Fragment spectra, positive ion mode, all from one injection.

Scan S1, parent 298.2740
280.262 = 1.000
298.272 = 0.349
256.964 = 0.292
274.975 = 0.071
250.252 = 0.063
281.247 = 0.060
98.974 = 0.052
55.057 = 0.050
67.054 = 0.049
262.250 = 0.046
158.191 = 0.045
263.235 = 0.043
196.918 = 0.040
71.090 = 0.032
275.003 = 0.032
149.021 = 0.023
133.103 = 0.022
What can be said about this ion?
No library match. Formula candidates: C18H36NO2+ (score 0.94, explains 47%). The first would be C18H35NO2 as [M+H]+. If C18H36NO2+: fragment formulas: 281.247 C18H33O2+, 280.262 C18H34NO+, 263.235 C18H31O+, 262.250 C18H32N+, 250.252 C17H32N+, 158.191 C10H24N+, 67.054 C5H7+. Mass differences fit H2O to 280.262. RT 1.4 min.

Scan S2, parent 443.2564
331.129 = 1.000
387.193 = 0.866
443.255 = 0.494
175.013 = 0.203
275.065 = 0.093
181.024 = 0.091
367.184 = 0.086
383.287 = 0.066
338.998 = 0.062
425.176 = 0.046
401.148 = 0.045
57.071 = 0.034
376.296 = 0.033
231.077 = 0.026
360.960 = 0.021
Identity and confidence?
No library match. Formula candidates: C25H35N2O5+ (score 0.36, explains 67%). Mass differences fit C4H8 to 387.193. RT 1.4 min.

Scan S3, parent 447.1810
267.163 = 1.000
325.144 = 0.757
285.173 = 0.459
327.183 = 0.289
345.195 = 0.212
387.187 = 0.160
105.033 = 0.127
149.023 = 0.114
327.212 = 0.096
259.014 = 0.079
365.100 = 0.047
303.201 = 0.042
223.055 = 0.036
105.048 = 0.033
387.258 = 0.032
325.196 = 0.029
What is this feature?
Best ion formula, uncertain: C27H27O6+. Another ion of the same compound would help confirm this. RT 1.4 min.

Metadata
Method: QTOF positive mode
Run type: pooled QC
Study: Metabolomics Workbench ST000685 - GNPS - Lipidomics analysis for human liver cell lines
Keywords: Metabolomics Workbench, ST000685, MS analysis
